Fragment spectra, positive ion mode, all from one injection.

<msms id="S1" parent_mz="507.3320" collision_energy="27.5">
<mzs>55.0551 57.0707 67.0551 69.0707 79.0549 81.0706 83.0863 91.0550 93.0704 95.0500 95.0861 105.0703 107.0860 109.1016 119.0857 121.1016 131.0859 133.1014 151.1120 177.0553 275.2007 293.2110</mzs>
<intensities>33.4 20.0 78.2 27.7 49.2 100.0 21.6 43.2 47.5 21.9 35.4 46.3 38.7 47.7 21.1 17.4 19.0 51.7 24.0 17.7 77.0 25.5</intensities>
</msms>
Low-mass fragments fit 151.1120 C10H15O+, 133.1014 C10H13+, 131.0859 C10H11+, 121.1016 C9H13+, 119.0857 C9H11+, 109.1016 C8H13+, 107.0860 C8H11+, 105.0703 C8H9+, 95.0861 C7H11+, 93.0704 C7H9+, 91.0550 C7H7+, 83.0863 C6H11+, 81.0706 C6H9+, 79.0549 C6H7+. Often a marker: 91.0550 (benzyl or tropylium); isomers are possible.

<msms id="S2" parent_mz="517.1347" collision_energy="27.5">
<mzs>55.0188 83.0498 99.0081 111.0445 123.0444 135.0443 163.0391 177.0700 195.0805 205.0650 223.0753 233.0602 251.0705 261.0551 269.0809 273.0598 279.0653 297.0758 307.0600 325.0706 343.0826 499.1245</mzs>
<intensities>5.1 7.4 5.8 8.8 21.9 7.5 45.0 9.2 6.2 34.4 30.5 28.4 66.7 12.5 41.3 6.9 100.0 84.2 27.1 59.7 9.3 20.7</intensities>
<label>"C3H3O+" "C5H7O+" "C4H3O3+" "C6H7O2+" "C7H7O2+" "C8H7O2+" "C9H7O3+" "C14H9+" "C14H11O+" "C15H9O+" "C15H11O2+" "C16H9O2+" "C16H11O3+" "C17H9O3+" "C16H13O4+" "" "C17H11O4+" "C17H13O5+" "C18H11O5+" "C18H13O6+" "C18H15O7+" "C25H23O11+ loss of H2O"</label>
</msms>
[M+H]+ of C25H24O12; a weak lead is Isochlorogenic acid A, O=C(C=Cc1ccc(O)c(O)c1)OC1CC(O)(C(=O)O)CC(OC(=O)C=Cc2ccc(O)c(O)c2)C1O or something close to it. (p = 0.54).

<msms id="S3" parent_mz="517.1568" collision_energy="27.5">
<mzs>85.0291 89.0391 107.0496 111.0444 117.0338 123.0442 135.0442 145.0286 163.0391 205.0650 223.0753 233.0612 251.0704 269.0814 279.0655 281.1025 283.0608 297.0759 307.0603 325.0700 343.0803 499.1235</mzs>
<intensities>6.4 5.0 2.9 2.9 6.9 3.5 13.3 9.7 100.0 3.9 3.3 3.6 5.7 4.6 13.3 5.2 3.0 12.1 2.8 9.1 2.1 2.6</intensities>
<label>"C4H5O2+" "C7H5+" "" "" "C8H5O+" "" "C8H7O2+" "C9H5O2+" "C9H7O3+" "" "" "" "C16H11O3+" "C16H13O4+" "C17H11O4+" "C14H17O6+" "" "" "" "" "" ""</label>
</msms>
[M+H]+ of C22H28O14; a weak lead is O=C(C=Cc1ccc(OC2OC(CO)C(O)C(O)C2O)c(O)c1)OC1CC(O)(C(=O)O)CC(O)C1O or something close to it. (p = 0.51).
Candidates for C22H28O14 [M+H]+, with the chance of each: 12% O=C(C=Cc1ccc(OC2OC(CO)C(O)C(O)C2O)c(O)c1)OC1CC(O)(C(=O)O)CC(O)C1O; 6% 4-O-(4-O-glucopyranosylcaffeoyl)quinic acid, O=C(C=Cc1ccc(OC2OC(CO)C(O)C(O)C2O)c(O)c1)OC1C(O)CC(O)(C(=O)O)CC1O; 82% other

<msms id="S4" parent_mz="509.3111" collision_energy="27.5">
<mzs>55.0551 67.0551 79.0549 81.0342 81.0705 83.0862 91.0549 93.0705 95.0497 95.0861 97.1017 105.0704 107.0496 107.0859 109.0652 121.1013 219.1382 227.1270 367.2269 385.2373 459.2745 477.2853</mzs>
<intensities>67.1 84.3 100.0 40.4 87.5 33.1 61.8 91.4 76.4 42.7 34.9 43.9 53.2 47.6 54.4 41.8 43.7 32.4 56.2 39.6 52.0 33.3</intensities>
<label>"C4H7+" "C5H7+" "C6H7+" "C5H5O+" "C6H9+" "C6H11+" "C7H7+" "C7H9+" "C6H7O+" "C7H11+" "C7H13+" "C8H9+" "C7H7O+" "C8H11+" "C7H9O+" "C9H13+" "C14H19O2+" "" "" "" "C27H39O6+ loss of CH6O2" "C27H41O7+ loss of CH4O"</label>
</msms>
Best ion formula, uncertain: C28H45O8+. (p = 0.78).

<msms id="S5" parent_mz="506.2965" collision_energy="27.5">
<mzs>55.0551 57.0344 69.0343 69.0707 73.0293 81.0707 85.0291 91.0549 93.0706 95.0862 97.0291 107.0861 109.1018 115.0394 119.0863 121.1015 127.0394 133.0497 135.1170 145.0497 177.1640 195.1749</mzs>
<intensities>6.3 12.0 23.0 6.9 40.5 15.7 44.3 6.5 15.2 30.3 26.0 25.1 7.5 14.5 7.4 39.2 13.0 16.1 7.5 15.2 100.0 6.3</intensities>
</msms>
Low-mass fragments fit 145.0497 C6H9O4+, 135.1170 C10H15+, 133.0497 C5H9O4+, 127.0394 C6H7O3+, 121.1015 C9H13+, 119.0863 C9H11+, 115.0394 C5H7O3+, 109.1018 C8H13+, 107.0861 C8H11+, 97.0291 C5H5O2+, 95.0862 C7H11+, 93.0706 C7H9+, 91.0549 C7H7+, 85.0291 C4H5O2+.

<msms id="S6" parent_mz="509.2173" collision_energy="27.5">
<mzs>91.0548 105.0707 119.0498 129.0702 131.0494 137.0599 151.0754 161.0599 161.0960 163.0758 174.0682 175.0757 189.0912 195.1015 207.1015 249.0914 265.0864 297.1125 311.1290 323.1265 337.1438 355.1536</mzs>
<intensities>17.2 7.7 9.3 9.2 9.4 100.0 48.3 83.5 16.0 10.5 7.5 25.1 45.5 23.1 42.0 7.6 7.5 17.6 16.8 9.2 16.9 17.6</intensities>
<label>"C7H7+" "C8H9+" "C8H7O+" "C10H9+" "C9H7O+" "C8H9O2+" "C9H11O2+" "C10H9O2+" "C11H13O+" "C10H11O2+" "" "C11H11O2+" "C12H13O2+" "C11H15O3+" "C12H15O3+" "C17H13O2+" "C17H13O3+" "C18H17O4+" "C19H19O4+" "" "C21H21O4+" "C21H23O5+"</label>
</msms>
Likely formula C29H32O8 ([M+H]+, ion C29H33O8+). (p = 0.83).

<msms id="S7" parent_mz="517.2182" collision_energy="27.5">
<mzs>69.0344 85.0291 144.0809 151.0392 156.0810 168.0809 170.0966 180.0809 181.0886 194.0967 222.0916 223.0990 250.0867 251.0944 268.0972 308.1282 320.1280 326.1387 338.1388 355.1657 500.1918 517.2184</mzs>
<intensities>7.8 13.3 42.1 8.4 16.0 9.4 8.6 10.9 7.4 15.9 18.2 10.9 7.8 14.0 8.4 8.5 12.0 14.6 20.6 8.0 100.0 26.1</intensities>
<label>"C4H5O+" "C4H5O2+" "C10H10N+" "C8H7O3+" "C11H10N+" "C12H10N+" "C12H12N+" "C13H10N+" "" "C14H12N+" "C15H12NO+" "C15H13NO+•" "C16H12NO2+" "C16H13NO2+•" "C16H14NO3+" "C19H18NO3+" "C20H18NO3+" "C19H20NO4+" "C20H20NO4+" "C20H23N2O4+" "C26H30NO9+ loss of NH3" "precursor"</label>
</msms>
[M+H]+ of C26H32N2O9; probably Strictosidinic acid, C=CC1C(OC2OC(CO)C(O)C(O)C2O)OC=C(C(=O)O)C1CC1NCCc2c1[nH]c1ccccc21 or a near isomer. (p = 0.82).
Candidates for C26H32N2O9 [M+H]+, with the chance of each: 82% Strictosidinic acid, C=CC1C(OC2OC(CO)C(O)C(O)C2O)OC=C(C(=O)O)C1CC1NCCc2c1[nH]c1ccccc21; 18% other

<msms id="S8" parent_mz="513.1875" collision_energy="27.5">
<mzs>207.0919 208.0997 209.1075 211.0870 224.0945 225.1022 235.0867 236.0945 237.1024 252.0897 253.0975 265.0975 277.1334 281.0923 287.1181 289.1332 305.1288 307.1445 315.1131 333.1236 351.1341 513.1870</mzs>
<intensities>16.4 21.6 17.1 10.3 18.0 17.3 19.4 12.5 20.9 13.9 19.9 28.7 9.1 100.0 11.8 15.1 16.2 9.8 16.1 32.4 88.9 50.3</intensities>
<label>"C14H11N2+" "C14H12N2+•" "C14H13N2+" "C13H11N2O+" "C14H12N2O+•" "C14H13N2O+" "C15H11N2O+" "C15H12N2O+•" "C15H13N2O+" "C15H12N2O2+•" "C15H13N2O2+" "C16H13N2O2+" "C18H17N2O+" "C16H13N2O3+" "C19H15N2O+" "C19H17N2O+" "C19H17N2O2+" "C19H19N2O2+" "C20H15N2O2+" "C20H17N2O3+" "C20H19N2O4+" "precursor"</label>
</msms>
Likely formula C26H28N2O9 ([M+H]+, ion C26H29N2O9+). (p = 0.80).

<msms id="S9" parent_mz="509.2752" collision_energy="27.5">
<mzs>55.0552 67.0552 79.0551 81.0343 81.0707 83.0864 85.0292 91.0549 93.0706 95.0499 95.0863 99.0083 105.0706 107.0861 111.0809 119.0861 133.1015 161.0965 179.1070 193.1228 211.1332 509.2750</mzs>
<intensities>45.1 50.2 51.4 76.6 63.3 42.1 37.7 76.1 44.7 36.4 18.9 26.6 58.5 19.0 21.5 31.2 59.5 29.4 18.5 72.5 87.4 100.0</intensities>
<label>"C4H7+" "C5H7+" "C6H7+" "C5H5O+" "C6H9+" "C6H11+" "C4H5O2+" "C7H7+" "C7H9+" "C6H7O+" "C7H11+" "C4H3O3+" "C8H9+" "C8H11+" "C7H11O+" "C9H11+" "C10H13+" "C11H13O+" "C11H15O2+" "C12H17O2+" "C12H19O3+" "precursor"</label>
</msms>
Best ion formula, uncertain: C27H41O9+. (p = 0.79).

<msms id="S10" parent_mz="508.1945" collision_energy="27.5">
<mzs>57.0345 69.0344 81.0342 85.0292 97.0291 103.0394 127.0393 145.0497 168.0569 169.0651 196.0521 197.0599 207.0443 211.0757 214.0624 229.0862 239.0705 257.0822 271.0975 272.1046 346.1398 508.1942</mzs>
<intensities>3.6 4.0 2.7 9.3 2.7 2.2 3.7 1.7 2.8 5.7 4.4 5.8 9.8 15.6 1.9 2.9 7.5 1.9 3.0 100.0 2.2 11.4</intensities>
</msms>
Formula candidates: C26H31NNaO8+, score 0.29. Low-mass fragments fit 85.0292 C4H5O2+.

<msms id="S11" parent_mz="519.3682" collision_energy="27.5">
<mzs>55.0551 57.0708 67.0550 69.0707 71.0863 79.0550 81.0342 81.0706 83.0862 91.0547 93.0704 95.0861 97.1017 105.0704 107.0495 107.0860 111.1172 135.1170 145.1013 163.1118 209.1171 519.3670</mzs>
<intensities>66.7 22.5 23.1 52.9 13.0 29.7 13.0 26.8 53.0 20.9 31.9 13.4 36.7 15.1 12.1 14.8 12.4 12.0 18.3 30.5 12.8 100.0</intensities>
<label>"C4H7+" "C4H9+" "C5H7+" "C5H9+" "C5H11+" "C6H7+" "C5H5O+" "C6H9+" "C6H11+" "C7H7+" "C7H9+" "C7H11+" "C7H13+" "C8H9+" "C7H7O+" "C8H11+" "C8H15+" "C10H15+" "C11H13+" "C11H15O+" "C12H17O3+" "precursor"</label>
</msms>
Best ion formula, uncertain: C31H51O6+. (p = 0.77).

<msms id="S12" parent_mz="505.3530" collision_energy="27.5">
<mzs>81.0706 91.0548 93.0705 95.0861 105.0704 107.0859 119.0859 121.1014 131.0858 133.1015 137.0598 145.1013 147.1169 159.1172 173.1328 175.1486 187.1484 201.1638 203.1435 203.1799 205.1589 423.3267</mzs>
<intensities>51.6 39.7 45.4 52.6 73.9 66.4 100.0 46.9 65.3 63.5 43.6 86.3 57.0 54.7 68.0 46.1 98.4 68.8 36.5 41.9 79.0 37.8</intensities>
<label>"C6H9+" "C7H7+" "C7H9+" "C7H11+" "C8H9+" "C8H11+" "C9H11+" "C9H13+" "C10H11+" "C10H13+" "C8H9O2+" "C11H13+" "C11H15+" "C12H15+" "C13H17+" "C13H19+" "C14H19+" "C15H21+" "C14H19O+" "C15H23+" "C14H21O+" "C29H43O2+ loss of CH6O4"</label>
</msms>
[M+H]+ of C30H48O6; a weak lead is Arjungenin, CC1(C)CCC2(C(=O)O)CCC3(C)C(=CCC4C5(C)CC(O)C(O)C(C)(CO)C5CCC43C)C2C1O or something close to it. Likely class: Prenol lipids. (p = 0.57).
Candidates for C30H48O6 [M+H]+, with the chance of each: 15% Myrianthic acid, CC1CCC2(C(=O)O)CCC3(C)C(=CCC4C5(C)CC(O)C(O)C(C)(CO)C5CCC43C)C2C1(C)O; 10% Arjungenin, CC1(C)CCC2(C(=O)O)CCC3(C)C(=CCC4C5(C)CC(O)C(O)C(C)(CO)C5CCC43C)C2C1O; 4% 1,2,3,19-Tetrahydroxyurs-12-en-28-oic acid, CC1CCC2(C(=O)O)CCC3(C)C(=CCC4C5(C)C(O)C(O)C(O)C(C)(C)C5CCC43C)C2C1(C)O; 71% other

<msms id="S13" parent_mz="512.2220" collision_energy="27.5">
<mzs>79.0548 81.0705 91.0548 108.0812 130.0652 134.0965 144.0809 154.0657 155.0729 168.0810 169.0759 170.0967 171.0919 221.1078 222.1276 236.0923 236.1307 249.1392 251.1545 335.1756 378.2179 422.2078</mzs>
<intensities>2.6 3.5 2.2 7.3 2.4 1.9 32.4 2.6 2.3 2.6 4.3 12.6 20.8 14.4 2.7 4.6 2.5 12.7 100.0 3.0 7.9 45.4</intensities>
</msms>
Formula candidates: C27H34N3O5S+, score 0.31. Low-mass fragments fit 171.0919 C11H11N2+, 170.0967 C12H12N+, 144.0809 C10H10N+, 108.0812 C7H10N+.

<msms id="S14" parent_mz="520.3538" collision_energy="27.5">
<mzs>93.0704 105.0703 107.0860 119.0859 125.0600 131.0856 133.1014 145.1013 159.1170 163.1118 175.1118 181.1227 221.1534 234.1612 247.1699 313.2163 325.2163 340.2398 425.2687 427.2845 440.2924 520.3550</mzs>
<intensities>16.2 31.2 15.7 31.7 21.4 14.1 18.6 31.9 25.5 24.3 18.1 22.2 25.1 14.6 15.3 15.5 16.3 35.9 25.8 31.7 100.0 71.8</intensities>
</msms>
Formula candidates: C30H51NO4P+, score 0.55; C32H46N3O3+, score 0.44. Assuming C30H51NO4P+: fragments: 440.2924 C24H43NO4P+, 175.1118 C12H15O+, 163.1118 C11H15O+, 159.1170 C12H15+, 145.1013 C11H13+, 133.1014 C10H13+, 131.0856 C10H11+, 119.0859 C9H11+, 107.0860 C8H11+, 105.0703 C8H9+, 93.0704 C7H9+.

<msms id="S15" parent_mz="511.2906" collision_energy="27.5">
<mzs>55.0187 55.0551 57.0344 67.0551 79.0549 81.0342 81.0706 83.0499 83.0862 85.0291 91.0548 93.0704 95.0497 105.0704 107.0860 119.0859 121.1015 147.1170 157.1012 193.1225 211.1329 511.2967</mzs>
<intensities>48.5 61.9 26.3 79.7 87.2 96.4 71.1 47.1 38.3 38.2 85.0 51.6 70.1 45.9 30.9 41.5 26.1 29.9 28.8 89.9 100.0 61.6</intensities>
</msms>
Formula candidates: C27H43O9+, score 0.68. Assuming C27H43O9+: assigned ions: 211.1329 C12H19O3+, 193.1225 C12H17O2+, 157.1012 C12H13+, 147.1170 C11H15+, 121.1015 C9H13+, 119.0859 C9H11+, 107.0860 C8H11+, 105.0704 C8H9+, 95.0497 C6H7O+, 93.0704 C7H9+, 91.0548 C7H7+, 85.0291 C4H5O2+, 83.0862 C6H11+, 83.0499 C5H7O+, 81.0706 C6H9+, 81.0342 C5H5O+, 79.0549 C6H7+, 67.0551 C5H7+, 57.0344 C3H5O+, 55.0551 C4H7+, 55.0187 C3H3O+.

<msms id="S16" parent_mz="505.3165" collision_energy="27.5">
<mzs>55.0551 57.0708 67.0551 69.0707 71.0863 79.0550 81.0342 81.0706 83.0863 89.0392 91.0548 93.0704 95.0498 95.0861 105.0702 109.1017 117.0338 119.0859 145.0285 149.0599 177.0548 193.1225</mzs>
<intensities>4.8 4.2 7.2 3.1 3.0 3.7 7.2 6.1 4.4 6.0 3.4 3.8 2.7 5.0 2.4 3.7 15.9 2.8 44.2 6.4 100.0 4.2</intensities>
<label>"C4H7+" "C4H9+" "C5H7+" "" "" "" "C5H5O+" "C6H9+" "C6H11+" "C7H5+" "" "" "" "C7H11+" "" "" "C8H5O+" "" "C9H5O2+" "C9H9O2+" "C10H9O3+" "C12H17O2+"</label>
</msms>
Best ion formula, uncertain: C29H45O7+. (p = 0.54).
Candidates, with the chance of each: 6% COc1cc(C=CC(=O)OCCCCCCCCCCCCCCC2C(=O)OC(C)C2O)ccc1O as [M+H]+ (in silico); 6% COc1cc(C=CC(=O)OCCCCCCCCCCCCCCCC(=O)OC(CO)CO)ccc1O as [M+H-H2O]+; 88% other

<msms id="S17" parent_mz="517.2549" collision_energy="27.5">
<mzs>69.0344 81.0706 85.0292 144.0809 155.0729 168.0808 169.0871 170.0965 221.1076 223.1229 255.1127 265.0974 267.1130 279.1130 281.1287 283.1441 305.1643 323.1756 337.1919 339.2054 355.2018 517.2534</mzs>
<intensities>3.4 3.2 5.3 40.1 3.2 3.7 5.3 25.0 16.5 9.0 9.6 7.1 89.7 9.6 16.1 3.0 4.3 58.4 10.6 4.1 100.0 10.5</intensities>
<label>"" "" "C4H5O2+" "C10H10N+" "" "" "C9H13O3+" "C12H12N+" "C15H13N2+" "C15H15N2+" "C15H15N2O2+" "C16H13N2O2+" "C16H15N2O2+" "C17H15N2O2+" "C17H17N2O2+" "" "" "C20H23N2O2+" "C21H25N2O2+" "" "C21H27N2O3+" "precursor"</label>
</msms>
Likely formula C27H36N2O8 ([M+H]+, ion C27H37N2O8+). (p = 0.87).

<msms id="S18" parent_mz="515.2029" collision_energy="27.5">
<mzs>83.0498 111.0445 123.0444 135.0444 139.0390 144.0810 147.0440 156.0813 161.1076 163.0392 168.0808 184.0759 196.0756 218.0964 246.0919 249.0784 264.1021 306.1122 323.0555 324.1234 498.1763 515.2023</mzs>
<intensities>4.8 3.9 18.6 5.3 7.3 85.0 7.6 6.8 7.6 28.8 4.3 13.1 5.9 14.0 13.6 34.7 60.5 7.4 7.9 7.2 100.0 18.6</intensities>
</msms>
Formula candidates: C26H31N2O9+, score 0.85. If right, neutral C26H27NO9, [M+NH4]+. Assuming C26H31N2O9+: fragments: 498.1763 C26H28NO9+, 324.1234 C19H18NO4+, 323.0555 C18H11O6+, 306.1122 C19H16NO3+, 264.1021 C17H14NO2+, 246.0919 C17H12NO+, 218.0964 C16H12N+, 196.0756 C13H10NO+, 184.0759 C12H10NO+, 168.0808 C12H10N+, 163.0392 C9H7O3+, 161.1076 C10H13N2+, 156.0813 C11H10N+, 147.0440 C9H7O2+, 144.0810 C10H10N+, 139.0390 C7H7O3+, 135.0444 C8H7O2+, 123.0444 C7H7O2+, 83.0498 C5H7O+. Neutral losses: NH3 to 498.1763.

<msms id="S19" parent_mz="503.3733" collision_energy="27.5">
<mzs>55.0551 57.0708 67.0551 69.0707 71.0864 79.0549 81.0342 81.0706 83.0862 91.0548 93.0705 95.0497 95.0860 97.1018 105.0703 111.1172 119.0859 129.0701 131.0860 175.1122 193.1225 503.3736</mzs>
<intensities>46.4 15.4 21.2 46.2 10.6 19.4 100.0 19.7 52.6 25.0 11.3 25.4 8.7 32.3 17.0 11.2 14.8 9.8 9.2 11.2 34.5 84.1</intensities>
<label>"C4H7+" "C4H9+" "C5H7+" "C5H9+" "C5H11+" "C6H7+" "C5H5O+" "C6H9+" "C6H11+" "C7H7+" "C7H9+" "C6H7O+" "C7H11+" "C7H13+" "C8H9+" "C8H15+" "C9H11+" "C10H9+" "C10H11+" "C12H15O+" "C12H17O2+" "precursor"</label>
</msms>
Best ion formula, uncertain: C31H51O5+. (p = 0.90).

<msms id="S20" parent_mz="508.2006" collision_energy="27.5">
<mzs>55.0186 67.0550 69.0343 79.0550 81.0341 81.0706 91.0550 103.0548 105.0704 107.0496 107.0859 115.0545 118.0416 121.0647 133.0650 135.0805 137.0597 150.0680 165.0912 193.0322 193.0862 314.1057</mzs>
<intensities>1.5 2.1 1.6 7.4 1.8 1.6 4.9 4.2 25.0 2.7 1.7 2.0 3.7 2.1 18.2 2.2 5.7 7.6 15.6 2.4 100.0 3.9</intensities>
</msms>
Formula candidates: C25H34NO8S+, score 0.72. Assuming C25H34NO8S+: peaks explained: 193.0862 C11H13O3+, 165.0912 C10H13O2+, 137.0597 C8H9O2+, 133.0650 C9H9O+, 105.0704 C8H9+, 103.0548 C8H7+, 91.0550 C7H7+, 79.0550 C6H7+.

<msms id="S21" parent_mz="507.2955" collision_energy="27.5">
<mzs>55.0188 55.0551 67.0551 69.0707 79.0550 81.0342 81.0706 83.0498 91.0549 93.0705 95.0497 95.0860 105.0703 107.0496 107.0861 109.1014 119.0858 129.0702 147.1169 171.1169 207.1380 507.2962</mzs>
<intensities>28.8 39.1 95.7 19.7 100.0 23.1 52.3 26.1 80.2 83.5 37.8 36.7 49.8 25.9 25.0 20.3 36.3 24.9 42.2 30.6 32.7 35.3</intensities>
<label>"C3H3O+" "C4H7+" "C5H7+" "C5H9+" "C6H7+" "C5H5O+" "C6H9+" "C5H7O+" "C7H7+" "C7H9+" "C6H7O+" "C7H11+" "C8H9+" "C7H7O+" "C8H11+" "C8H13+" "C9H11+" "C10H9+" "C11H15+" "C13H15+" "C13H19O2+" "precursor"</label>
</msms>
Best ion formula, uncertain: C28H43O8+. (p = 0.81).

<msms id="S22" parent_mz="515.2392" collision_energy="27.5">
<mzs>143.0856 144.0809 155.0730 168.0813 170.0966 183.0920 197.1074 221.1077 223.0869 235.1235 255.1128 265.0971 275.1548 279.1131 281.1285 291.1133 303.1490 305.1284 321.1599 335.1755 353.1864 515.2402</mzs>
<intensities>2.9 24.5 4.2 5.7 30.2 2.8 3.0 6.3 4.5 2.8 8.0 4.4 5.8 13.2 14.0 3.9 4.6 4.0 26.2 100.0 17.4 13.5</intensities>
<label>"" "C10H10N+" "" "C12H10N+" "C12H12N+" "" "" "C15H13N2+" "C14H11N2O+" "" "C15H15N2O2+" "C16H13N2O2+" "C19H19N2+" "C17H15N2O2+" "C17H17N2O2+" "" "C20H19N2O+" "C19H17N2O2+" "C20H21N2O2+" "C21H23N2O2+" "C21H25N2O3+" "precursor"</label>
</msms>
Likely formula C27H34N2O8 ([M+H]+, ion C27H35N2O8+). (p = 0.71).

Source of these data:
Source given for the study: Nyssa sinensis
Instrument: Q Exactive
Title: Reference metabolome of Nyssa sinensis, several tissues, redundant spectra removed
